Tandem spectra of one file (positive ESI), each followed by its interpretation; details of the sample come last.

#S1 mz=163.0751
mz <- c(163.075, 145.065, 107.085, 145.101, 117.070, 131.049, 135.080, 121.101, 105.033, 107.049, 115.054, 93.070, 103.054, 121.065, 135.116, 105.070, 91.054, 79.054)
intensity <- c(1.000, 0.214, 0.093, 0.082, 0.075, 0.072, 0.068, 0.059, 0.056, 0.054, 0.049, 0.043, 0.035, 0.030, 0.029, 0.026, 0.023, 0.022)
Ion C10H11O2+, likely [M+H]+ of C10H10O2; structure open. It comes off at 2.6 min.
Peak assignments: 163.075: precursor; 145.065: C10H9O+ loss of H2O; 135.080: C9H11O+ loss of CO; 131.049: C9H7O+ loss of CH4O; 121.065: C8H9O+ loss of C2H2O; 117.070: C9H9+ loss of CH2O2; 115.054: C9H7+ loss of CH4O2; 107.085: C8H11+ loss of C2O2; 107.049: C7H7O+ loss of C3H4O; 105.070: C8H9+ loss of C2H2O2; 105.033: C7H5O+ loss of C3H6O; 103.054: C8H7+ loss of C2H4O2; 93.070: C7H9+ loss of C3H2O2; 91.054: C7H7+ loss of C3H4O2; 79.054: C6H7+ loss of C4H4O2

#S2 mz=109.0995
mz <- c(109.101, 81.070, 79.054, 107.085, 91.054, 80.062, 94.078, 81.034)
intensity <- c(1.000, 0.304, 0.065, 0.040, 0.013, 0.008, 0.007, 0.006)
Small ions: 107.085 C8H11+, 81.070 C6H9+, 79.054 C6H7+. Formula: undetermined. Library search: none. It comes off at 4.4 min.

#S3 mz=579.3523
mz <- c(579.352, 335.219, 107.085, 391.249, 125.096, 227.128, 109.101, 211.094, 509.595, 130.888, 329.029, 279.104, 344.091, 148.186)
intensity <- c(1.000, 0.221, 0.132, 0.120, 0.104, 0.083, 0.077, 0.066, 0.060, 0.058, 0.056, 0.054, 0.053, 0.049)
Small ions: 125.096 C8H13O+, 109.101 C8H13+, 107.085 C8H11+. Formula: undetermined. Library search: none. It comes off at 5.8 min.

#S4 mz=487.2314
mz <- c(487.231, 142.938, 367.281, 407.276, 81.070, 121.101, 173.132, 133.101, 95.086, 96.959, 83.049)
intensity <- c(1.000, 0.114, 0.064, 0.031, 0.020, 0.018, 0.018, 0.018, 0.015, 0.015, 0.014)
Losses from the precursor: SO3 to 407.276. Small ions: 173.132 C13H17+, 133.101 C10H13+, 121.101 C9H13+, 95.086 C7H11+, 83.049 C5H7O+, 81.070 C6H9+. Formula: undetermined. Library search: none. It comes off at 5.9 min.

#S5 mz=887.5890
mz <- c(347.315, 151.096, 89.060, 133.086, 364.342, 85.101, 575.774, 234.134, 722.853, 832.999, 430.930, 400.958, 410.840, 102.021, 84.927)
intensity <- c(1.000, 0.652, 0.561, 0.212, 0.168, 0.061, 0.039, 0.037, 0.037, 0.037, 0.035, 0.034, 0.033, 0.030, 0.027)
Small ions: 151.096 C6H15O4+, 133.086 C6H13O3+, 89.060 C4H9O2+, 85.101 C6H13+. Often a marker: 133.086 (polyethylene glycol unit), 89.060 (polyethylene glycol unit); isomers are possible. Formula: undetermined. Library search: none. It comes off at 6.7 min.

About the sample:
Species named by the depositors: Homo sapiens
MS platform: Q Exactive
Study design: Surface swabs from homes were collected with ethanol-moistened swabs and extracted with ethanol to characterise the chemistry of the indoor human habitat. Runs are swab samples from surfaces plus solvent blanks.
Extract: ethanol
Material: surface swab
Setting: house
Project: Homechem LCMS data
Keywords: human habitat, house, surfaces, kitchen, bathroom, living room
